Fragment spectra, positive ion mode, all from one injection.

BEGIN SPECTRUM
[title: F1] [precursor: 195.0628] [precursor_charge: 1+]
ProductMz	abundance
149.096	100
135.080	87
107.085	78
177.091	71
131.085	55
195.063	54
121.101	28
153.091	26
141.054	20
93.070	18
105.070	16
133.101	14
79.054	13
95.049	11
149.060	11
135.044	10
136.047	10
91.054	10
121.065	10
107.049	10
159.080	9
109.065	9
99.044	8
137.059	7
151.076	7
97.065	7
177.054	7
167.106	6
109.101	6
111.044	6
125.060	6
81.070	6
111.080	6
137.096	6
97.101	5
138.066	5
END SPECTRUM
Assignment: Tentative composition C8H12NaO4+. It comes off at 78 s.

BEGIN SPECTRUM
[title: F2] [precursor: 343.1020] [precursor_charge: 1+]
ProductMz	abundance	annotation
181.049	100	C9H9O4+
81.034	13	C5H5O+
325.091	10	C15H17O8+
140.047	10
109.028	6	C6H5O2+
85.028	5	C4H5O2+
155.070	5	C8H11O3+
199.060	3
171.066	3
END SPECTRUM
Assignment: [M+H-H2O]+ of C15H20O10; a weak lead is COc1cc(C(=O)OCC2OC(O)C(O)C(O)C2O)cc(OC)c1O or something close to it. Estimated probability 0.59. It comes off at 97 s.
Possible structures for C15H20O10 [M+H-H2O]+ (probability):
- COc1cc(C(=O)OCC2OC(O)C(O)C(O)C2O)cc(OC)c1O: 0.59
- Benzoic acid + 1O, 2MeO, O-Hex, COc1cc(C(=O)OC2OC(CO)C(O)C(O)C2O)cc(OC)c1O: 0.05
- not listed: 0.36

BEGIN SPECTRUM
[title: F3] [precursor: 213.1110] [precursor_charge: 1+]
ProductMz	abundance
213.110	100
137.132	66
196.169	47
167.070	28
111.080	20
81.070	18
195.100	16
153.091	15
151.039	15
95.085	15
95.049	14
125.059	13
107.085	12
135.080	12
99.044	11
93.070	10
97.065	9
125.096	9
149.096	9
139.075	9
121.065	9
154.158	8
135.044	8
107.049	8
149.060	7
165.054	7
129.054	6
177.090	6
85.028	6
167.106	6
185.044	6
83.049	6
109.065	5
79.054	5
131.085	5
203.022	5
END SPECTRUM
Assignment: Neutral losses: H2O to 195.100, C2H6O to 167.070, C2H4O2 to 153.091, C5H8O4 to 81.070. Fragments with one fitting formula: 149.096 C10H13O+, 137.132 C10H17+, 121.065 C8H9O+, 111.080 C7H11O+, 109.065 C7H9O+, 107.085 C8H11+, 107.049 C7H7O+, 95.085 C7H11+, 93.070 C7H9+, 85.028 C4H5O2+, 83.049 C5H7O+, 81.070 C6H9+, 79.054 C6H7+. No confident formula. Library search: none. It comes off at 86 s.

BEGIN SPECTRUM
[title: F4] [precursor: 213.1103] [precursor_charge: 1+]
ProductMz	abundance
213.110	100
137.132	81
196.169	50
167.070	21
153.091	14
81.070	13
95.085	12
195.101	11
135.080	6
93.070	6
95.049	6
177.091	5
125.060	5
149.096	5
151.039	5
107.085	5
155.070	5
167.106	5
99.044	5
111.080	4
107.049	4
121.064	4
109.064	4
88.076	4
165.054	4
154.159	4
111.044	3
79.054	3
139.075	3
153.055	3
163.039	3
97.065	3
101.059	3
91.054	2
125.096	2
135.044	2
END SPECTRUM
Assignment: Tentative composition C9H18NaO4+. This spectrum alone may not be enough to confirm it. It comes off at 92 s.

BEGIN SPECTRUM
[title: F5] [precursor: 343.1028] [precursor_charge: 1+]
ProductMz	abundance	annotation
181.049	100	C9H9O4+
81.034	13	C5H5O+
140.047	10	C7H8O3+•
325.092	10	C15H17O8+
155.070	5	C8H11O3+
85.029	4	C4H5O2+
109.028	4	C6H5O2+
171.065	3
199.061	2
123.044	2
END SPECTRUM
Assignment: [M+H-H2O]+ of C15H20O10; a weak lead is COc1cc(C(=O)OCC2OC(O)C(O)C(O)C2O)cc(OC)c1O or something close to it. Estimated probability 0.59. It comes off at 91 s.
Possible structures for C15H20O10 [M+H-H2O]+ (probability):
- COc1cc(C(=O)OCC2OC(O)C(O)C(O)C2O)cc(OC)c1O: 0.59
- Benzoic acid + 1O, 2MeO, O-Hex, COc1cc(C(=O)OC2OC(CO)C(O)C(O)C2O)cc(OC)c1O: 0.05
- not listed: 0.36

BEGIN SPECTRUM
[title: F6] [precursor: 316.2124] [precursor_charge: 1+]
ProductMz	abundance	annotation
216.123	100	C10H18NO4+
316.212	93	C16H30NO5+ (precursor)
159.065	28	C7H11O4+
176.091	24	C7H14NO4+
102.091	9	C5H12NO+
115.039	8	C5H7O3+
99.044	8	C5H7O2+
87.044	7	C4H7O2+
85.065	6	C5H9O+
84.081	5	C5H10N+
123.117	5	C9H15+
81.070	3
144.065	2
END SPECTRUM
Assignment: [M+H]+ of C16H29NO5; best candidate, uncertain: COC(=O)CCC(=O)OCCN1C(C)(C)CC(O)CC1(C)C. Estimated probability 0.66. It comes off at 79 s.
Possible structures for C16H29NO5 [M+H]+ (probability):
- COC(=O)CCC(=O)OCCN1C(C)(C)CC(O)CC1(C)C: 0.66
- C=C(CC(=O)OC)OOCCN1C(C)(C)CC(O)CC1(C)C: 0.06
- COC(=O)CCC(=O)OCCN1C(C)(C)CCC(O)C1(C)C: 0.03
- not listed: 0.25

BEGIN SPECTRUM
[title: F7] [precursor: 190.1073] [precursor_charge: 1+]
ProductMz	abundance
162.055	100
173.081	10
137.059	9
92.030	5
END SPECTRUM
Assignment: Tentative composition C8H16NO4+. Some main peaks are unassigned, so the spectrum may be mixed. It comes off at 76 s.

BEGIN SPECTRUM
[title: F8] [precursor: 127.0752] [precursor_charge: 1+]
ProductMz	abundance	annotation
81.070	100	C6H9+
127.075	70	C7H11O2+ (precursor)
109.028	57
109.065	45	C7H9O+
85.065	41	C5H9O+
83.049	34	C5H7O+
81.034	25	C5H5O+
79.054	24	C6H7+
85.028	24	C4H5O2+
109.101	18
99.044	14	C5H7O2+
99.080	9	C6H11O+
83.086	9	C6H11+
97.065	6	C6H9O+
84.960	5
116.972	4
85.945	4
97.028	3
112.015	3
106.078	2
END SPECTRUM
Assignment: C7H11O2+; most likely C7H10O2 as [M+H]+. No structure assigned. Estimated probability 0.78. It comes off at 93 s.
Possible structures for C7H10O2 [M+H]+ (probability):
- 2-oxohept-3-enal, CCCC=CC(=O)C=O: 0.04
- 5-propylfuran-3-one, CCCC1=CC(=O)CO1: 0.04
- 2-propylbut-2-enedial, CCCC(C=O)=CC=O: 0.04
- 4-oxohept-2-enal, CCCC(=O)C=CC=O: 0.04
- not listed: 0.84

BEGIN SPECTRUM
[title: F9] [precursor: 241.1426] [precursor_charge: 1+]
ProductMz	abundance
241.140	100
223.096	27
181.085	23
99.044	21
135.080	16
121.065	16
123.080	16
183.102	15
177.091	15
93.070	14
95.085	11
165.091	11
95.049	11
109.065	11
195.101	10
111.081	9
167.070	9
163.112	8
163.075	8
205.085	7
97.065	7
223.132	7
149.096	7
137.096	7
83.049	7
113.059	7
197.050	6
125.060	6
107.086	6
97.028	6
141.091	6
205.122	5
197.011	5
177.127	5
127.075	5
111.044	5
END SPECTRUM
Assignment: Neutral losses: H2O to 223.132, 2 H2O to 205.122, C2H6O to 195.101, C6H10O4 to 95.085. Fragments with one fitting formula: 163.112 C11H15O+, 149.096 C10H13O+, 127.075 C7H11O2+, 111.081 C7H11O+, 107.086 C8H11+, 97.065 C6H9O+, 97.028 C5H5O2+, 95.085 C7H11+, 93.070 C7H9+, 83.049 C5H7O+. No confident formula. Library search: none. It comes off at 94 s.

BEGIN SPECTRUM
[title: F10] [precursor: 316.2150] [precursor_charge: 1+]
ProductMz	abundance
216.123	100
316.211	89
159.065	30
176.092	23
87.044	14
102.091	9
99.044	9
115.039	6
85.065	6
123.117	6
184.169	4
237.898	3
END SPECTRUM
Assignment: Fragments with one fitting formula: 123.117 C9H15+, 115.039 C5H7O3+, 99.044 C5H7O2+, 87.044 C4H7O2+. No confident formula. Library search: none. It comes off at 90 s.

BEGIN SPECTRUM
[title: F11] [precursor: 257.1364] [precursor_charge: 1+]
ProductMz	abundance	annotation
257.136	100	C11H22NaO5+ (precursor)
137.132	52	C10H17+
183.099	39	C8H16NaO3+
239.060	27
81.070	12	C6H9+
239.125	11	C11H20NaO4+
95.085	8	C7H11+
140.068	8
239.174	7
99.044	7	C5H7O2+
221.049	6
109.065	6	C7H9O+
182.154	6
123.081	6
165.090	6	C10H13O2+
197.862	5
175.033	5
END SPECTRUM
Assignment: C11H22NaO5+; most likely C11H22O5 as [M+Na]+. No structure assigned. A better scan would help confirm this. Estimated probability 0.89. It comes off at 96 s.

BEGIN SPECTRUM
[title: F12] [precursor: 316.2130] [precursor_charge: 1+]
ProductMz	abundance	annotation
216.123	100	C10H18NO4+
316.212	98	C16H30NO5+ (precursor)
159.065	33	C7H11O4+
176.092	25	C7H14NO4+
85.065	8	C5H9O+
115.038	7	C5H7O3+
84.081	6	C5H10N+
102.091	6	C5H12NO+
99.044	6	C5H7O2+
87.044	5	C4H7O2+
123.117	4	C9H15+
144.065	3
81.070	3
END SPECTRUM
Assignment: [M+H]+ of C16H29NO5; best candidate, uncertain: COC(=O)CCC(=O)OCCN1C(C)(C)CC(O)CC1(C)C. Estimated probability 0.66. It comes off at 85 s.
Possible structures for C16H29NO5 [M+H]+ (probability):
- COC(=O)CCC(=O)OCCN1C(C)(C)CC(O)CC1(C)C: 0.66
- C=C(CC(=O)OC)OOCCN1C(C)(C)CC(O)CC1(C)C: 0.06
- COC(=O)CCC(=O)OCCN1C(C)(C)CCC(O)C1(C)C: 0.03
- not listed: 0.25

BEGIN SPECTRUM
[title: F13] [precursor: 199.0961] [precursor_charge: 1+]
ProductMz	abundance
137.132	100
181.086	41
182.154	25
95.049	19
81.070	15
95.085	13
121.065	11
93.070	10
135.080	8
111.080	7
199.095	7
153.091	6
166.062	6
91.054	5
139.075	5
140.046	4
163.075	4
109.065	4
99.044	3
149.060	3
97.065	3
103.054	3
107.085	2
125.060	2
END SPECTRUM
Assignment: The ion is C10H15O4+. It comes off at 78 s.

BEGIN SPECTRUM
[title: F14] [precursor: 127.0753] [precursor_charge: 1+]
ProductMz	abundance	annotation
81.070	100	C6H9+
109.028	50
127.074	50	C7H11O2+ (precursor)
109.065	46	C7H9O+
85.065	44	C5H9O+
83.049	28	C5H7O+
81.034	27	C5H5O+
79.054	24	C6H7+
85.028	21	C4H5O2+
99.044	17	C5H7O2+
83.086	17	C6H11+
109.101	8
99.080	8	C6H11O+
84.960	5
116.972	4
97.065	4
91.055	3
97.028	3
85.945	2
103.955	2
85.963	2
83.013	2
125.018	2
END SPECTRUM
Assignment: C7H11O2+; most likely C7H10O2 as [M+H]+. No structure assigned. Estimated probability 0.78. It comes off at 87 s.
Possible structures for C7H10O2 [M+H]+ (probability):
- 2-oxohept-3-enal, CCCC=CC(=O)C=O: 0.04
- 5-propylfuran-3-one, CCCC1=CC(=O)CO1: 0.04
- 2-propylbut-2-enedial, CCCC(C=O)=CC=O: 0.04
- 4-oxohept-2-enal, CCCC(=O)C=CC=O: 0.04
- not listed: 0.84

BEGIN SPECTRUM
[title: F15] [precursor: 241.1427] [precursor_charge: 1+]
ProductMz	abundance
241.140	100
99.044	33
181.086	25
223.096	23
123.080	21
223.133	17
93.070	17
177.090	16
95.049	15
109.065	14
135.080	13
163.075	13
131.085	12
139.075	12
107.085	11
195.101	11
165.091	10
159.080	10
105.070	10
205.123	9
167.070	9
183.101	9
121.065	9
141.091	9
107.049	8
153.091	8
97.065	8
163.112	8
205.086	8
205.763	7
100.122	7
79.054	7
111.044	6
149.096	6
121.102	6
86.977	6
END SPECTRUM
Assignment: Neutral losses: H2O to 223.133, 2 H2O to 205.123, C2H6O to 195.101. Fragments with one fitting formula: 163.112 C11H15O+, 121.065 C8H9O+, 107.085 C8H11+, 107.049 C7H7O+, 105.070 C8H9+, 95.049 C6H7O+, 93.070 C7H9+, 79.054 C6H7+. No confident formula. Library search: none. It comes off at 89 s.

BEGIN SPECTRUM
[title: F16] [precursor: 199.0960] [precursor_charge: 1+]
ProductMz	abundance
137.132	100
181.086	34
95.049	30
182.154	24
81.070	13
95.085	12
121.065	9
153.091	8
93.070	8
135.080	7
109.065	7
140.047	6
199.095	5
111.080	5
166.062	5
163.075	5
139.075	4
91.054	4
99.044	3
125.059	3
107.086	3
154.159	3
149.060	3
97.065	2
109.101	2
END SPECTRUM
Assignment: The ion is C10H15O4+. It comes off at 72 s.

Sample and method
Organism listed for the study: Homo sapiens
Acquired on: Q Exactive
Extract: ethanol
Setting: house
Material: surface swab
Data set: Homechem LCMS data
Repository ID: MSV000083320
